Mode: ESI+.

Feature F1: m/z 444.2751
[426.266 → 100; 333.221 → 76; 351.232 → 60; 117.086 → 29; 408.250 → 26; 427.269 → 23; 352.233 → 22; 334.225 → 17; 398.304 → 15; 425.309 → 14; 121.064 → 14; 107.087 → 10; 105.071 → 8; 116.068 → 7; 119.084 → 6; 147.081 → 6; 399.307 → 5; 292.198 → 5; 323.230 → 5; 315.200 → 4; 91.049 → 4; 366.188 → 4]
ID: Losses from the precursor: H2O to 426.266, 2 H2O to 408.250. Small ions: 116.068 C5H10NO2+, 107.087 C8H11+. Retention 14.5 min.

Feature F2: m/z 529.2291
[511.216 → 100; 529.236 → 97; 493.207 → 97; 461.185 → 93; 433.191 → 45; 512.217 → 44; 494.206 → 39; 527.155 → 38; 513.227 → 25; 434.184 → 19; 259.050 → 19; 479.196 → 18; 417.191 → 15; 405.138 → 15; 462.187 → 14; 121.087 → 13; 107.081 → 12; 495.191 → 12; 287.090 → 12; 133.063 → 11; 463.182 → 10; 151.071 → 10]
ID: Losses from the precursor: H2O to 511.216, 2 H2O to 493.207. Retention 14.5 min.

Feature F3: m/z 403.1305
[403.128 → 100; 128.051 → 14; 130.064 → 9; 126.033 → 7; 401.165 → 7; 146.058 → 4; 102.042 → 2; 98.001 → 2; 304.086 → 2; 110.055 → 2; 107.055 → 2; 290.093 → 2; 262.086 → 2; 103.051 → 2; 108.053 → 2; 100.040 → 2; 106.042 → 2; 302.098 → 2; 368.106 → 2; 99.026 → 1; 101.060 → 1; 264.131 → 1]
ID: Small ions: 100.040 C4H6NO2+. Retention 14.6 min.

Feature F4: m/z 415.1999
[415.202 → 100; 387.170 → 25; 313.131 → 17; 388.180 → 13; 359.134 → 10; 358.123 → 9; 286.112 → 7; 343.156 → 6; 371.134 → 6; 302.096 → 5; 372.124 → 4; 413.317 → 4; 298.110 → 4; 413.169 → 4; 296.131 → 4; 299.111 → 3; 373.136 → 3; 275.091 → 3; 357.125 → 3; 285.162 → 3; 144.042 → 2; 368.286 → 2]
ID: Candidate ion formulas, none certain: C26H27N2O3+ (71% of fragment height). Losses from the precursor: C2H4 to 387.170, C4H8 to 359.134. Retention 14.6 min.

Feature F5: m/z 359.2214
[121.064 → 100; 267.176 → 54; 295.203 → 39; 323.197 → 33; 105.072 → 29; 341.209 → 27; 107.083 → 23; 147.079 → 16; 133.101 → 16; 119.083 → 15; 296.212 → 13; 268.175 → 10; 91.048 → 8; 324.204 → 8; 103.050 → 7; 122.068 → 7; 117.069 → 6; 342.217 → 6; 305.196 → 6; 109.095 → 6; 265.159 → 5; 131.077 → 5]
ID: Likely formula C22H30O4 ([M+H]+, ion C22H31O4+). (p = 0.89). Retention 14.6 min.
Chance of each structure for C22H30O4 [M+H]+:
  Bendigole A, CC(C(=O)O)C1CCC2C3CCC4=CC(=O)C=CC4(C)C3CC(O)C12C 0.21
  CC1CC2C3CCC4=CC(=O)C=CC4(C)C3CCC2(C)C1(O)C(=O)CO 0.10
  9alpha-hydroxy-3-oxo-23,24-bisnorchola-1,4-dien-22-oate, CC(C(=O)O)C1CCC2C3CCC4=CC(=O)C=CC4(C)C3(O)CCC12C 0.05
  not listed 0.64

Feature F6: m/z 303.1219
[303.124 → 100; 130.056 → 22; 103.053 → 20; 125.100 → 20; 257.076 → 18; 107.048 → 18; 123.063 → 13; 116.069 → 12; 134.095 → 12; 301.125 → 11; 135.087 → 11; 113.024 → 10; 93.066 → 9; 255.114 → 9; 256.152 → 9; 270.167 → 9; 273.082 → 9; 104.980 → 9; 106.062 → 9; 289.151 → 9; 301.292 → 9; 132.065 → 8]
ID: Losses from the precursor: C2H6O to 257.076. Small ions: 116.069 C5H10NO2+, 113.024 C5H5O3+. Retention 14.7 min.

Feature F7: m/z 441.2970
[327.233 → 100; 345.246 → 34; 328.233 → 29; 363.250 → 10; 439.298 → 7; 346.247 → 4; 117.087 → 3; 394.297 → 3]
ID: Candidate ion formulas, none certain: C23H41N2O6+ (73% of fragment height). Retention 14.7 min.

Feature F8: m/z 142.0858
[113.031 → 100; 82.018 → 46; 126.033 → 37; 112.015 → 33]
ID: Best ion formula, uncertain: C7H12NO2+. Much of the strong signal is not assigned to this ion. Retention 14.8 min.

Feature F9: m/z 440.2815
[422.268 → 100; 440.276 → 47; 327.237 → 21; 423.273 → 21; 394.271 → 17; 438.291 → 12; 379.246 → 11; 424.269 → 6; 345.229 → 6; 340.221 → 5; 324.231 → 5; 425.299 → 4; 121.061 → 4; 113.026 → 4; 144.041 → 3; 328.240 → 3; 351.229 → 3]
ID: Candidate ion formulas, none certain: C27H38NO4+ (77% of fragment height). Losses from the precursor: H2O to 422.268, CH2O2 to 394.271. Retention 14.8 min.

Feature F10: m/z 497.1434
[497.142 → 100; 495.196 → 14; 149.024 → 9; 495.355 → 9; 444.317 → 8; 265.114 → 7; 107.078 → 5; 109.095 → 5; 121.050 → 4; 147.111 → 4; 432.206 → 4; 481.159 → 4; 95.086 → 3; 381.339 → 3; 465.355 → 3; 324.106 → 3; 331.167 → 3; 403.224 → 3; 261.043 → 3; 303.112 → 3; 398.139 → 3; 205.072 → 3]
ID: Small ions: 95.086 C7H11+. Retention 14.9 min.

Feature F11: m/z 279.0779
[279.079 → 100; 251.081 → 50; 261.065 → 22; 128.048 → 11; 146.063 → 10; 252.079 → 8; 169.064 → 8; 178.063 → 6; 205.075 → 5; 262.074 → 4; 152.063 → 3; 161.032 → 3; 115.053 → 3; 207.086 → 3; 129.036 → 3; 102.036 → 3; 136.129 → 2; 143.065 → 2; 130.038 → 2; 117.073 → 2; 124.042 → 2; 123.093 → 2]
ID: Likely formula C16H10N2O3 ([M+H]+, ion C16H11N2O3+). This scan alone may not settle the call. (p = 0.72). Retention 14.9 min.

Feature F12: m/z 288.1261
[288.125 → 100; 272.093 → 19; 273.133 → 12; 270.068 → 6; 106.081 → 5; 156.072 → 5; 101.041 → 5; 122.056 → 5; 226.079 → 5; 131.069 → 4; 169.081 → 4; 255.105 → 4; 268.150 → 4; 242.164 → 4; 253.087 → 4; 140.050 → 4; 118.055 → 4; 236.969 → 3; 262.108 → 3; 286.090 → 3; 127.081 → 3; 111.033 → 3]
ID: Losses from the precursor: H2O + NH3 to 253.087. Retention 15.0 min.

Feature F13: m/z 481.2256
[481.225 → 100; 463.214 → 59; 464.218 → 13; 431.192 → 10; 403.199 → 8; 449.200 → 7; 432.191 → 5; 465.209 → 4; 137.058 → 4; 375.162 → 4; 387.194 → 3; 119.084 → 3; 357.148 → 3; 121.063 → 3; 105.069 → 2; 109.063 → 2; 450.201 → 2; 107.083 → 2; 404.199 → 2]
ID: Candidate ion formulas, none certain: C26H30FN4O4+ (100% of fragment height). Losses from the precursor: H2O to 463.214, CH4O to 449.200. Retention 15.0 min.

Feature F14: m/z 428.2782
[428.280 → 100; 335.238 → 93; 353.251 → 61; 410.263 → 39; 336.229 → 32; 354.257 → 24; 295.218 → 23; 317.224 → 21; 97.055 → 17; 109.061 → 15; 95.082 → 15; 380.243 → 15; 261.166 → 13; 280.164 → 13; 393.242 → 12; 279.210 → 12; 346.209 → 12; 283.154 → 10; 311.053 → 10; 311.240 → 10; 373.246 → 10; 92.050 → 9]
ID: Losses from the precursor: H2O to 410.263, H2O + NH3 to 393.242. Retention 15.0 min.

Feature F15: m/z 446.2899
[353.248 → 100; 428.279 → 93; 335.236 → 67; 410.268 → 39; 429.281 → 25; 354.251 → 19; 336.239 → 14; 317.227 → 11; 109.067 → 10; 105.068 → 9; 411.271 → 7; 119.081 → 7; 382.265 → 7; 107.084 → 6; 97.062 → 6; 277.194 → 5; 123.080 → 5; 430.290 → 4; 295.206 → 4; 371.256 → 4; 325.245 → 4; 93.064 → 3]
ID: Likely formula C26H39NO5 ([M+H]+, ion C26H40NO5+). Class: Steroids and steroid derivatives. (p = 0.74). Retention 15.1 min.

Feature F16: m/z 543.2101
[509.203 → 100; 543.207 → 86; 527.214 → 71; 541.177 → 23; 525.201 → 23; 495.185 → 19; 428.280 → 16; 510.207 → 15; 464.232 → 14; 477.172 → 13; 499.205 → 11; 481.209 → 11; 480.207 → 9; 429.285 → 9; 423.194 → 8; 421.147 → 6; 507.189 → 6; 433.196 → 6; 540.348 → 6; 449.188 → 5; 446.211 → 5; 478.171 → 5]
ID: Candidate ion formulas, none certain: C29H32N2NaO7+ (82% of fragment height); C23H35N4O9S+ (82% of fragment height). If right, neutral C29H32N2O7, [M+Na]+. Losses from the precursor: H2O to 525.201. Retention 15.1 min.

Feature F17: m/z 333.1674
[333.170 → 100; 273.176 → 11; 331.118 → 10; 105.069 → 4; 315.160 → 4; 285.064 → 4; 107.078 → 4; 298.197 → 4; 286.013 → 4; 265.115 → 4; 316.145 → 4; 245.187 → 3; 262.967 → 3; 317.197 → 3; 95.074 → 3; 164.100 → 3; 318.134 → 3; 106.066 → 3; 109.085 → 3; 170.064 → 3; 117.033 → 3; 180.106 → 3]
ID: Best ion formula, uncertain: C17H26NaO5+. Another ion of the same compound would help confirm this. Retention 15.1 min.

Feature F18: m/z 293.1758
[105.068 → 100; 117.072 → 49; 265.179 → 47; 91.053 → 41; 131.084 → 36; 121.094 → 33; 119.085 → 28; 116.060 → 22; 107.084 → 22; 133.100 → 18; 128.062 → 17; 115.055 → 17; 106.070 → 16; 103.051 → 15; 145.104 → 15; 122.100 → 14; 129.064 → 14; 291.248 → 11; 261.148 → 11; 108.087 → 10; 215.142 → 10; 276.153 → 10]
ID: Likely formula C17H24O4 ([M+H]+, ion C17H25O4+). (p = 0.70). Retention 15.1 min.

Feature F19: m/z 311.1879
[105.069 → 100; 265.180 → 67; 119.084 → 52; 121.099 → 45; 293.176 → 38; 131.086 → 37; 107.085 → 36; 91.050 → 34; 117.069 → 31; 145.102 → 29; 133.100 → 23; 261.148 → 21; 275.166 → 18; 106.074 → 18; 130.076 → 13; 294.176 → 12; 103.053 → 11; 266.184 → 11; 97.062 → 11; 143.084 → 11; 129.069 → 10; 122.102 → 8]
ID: Best ion formula, uncertain: C17H27O5+. Another ion of the same compound would help confirm this. (p = 0.51). Retention 15.2 min.

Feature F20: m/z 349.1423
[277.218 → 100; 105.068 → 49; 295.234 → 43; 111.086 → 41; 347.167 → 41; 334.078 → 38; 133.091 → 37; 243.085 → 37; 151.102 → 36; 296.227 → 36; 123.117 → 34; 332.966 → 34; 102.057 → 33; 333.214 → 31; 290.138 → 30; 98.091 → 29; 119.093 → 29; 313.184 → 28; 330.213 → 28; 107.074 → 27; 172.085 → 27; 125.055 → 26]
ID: Best ion formula, uncertain: C17H26KO5+. Another ion of the same compound would help confirm this. Much of the strong signal is not assigned to this ion. Retention 15.2 min.

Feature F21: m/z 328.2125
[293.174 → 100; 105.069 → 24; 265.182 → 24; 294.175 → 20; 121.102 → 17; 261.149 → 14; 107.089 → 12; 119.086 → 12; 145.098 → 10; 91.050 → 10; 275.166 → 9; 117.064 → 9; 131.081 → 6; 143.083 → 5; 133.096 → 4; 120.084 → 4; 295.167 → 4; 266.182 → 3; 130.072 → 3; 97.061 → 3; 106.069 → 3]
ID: Best ion formula, uncertain: C17H30NO5+. (p = 0.80). Retention 15.2 min.
Chance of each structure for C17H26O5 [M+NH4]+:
  Portentol, CC1OC2(C(C)C(O)C1C)C(C)C1OC(=O)C2(C)C(=O)C1C 0.10
  not listed 0.90

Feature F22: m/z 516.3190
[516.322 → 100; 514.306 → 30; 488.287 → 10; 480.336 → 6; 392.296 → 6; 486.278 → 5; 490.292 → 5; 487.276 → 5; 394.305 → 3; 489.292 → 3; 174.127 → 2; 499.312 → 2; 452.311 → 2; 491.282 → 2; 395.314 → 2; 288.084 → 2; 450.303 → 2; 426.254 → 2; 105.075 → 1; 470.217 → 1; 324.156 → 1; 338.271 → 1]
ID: Losses from the precursor: C2H4 to 488.287, HCl to 480.336. Retention 15.2 min.

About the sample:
Sample origin: Bacteria (unidentified marine isolate)
Mass spectrometer: micrOTOF-Q II
Preparation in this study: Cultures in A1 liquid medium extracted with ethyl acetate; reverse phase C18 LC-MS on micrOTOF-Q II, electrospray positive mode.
This injection: medium: A1 liquid medium; insecticidal activity class: C; method: C18 reverse phase, ESI positive, micrOTOF-Q II; material: bacterial culture extract; extract: ethyl acetate
Study: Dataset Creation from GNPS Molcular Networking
Tags: Marine, Bacteria
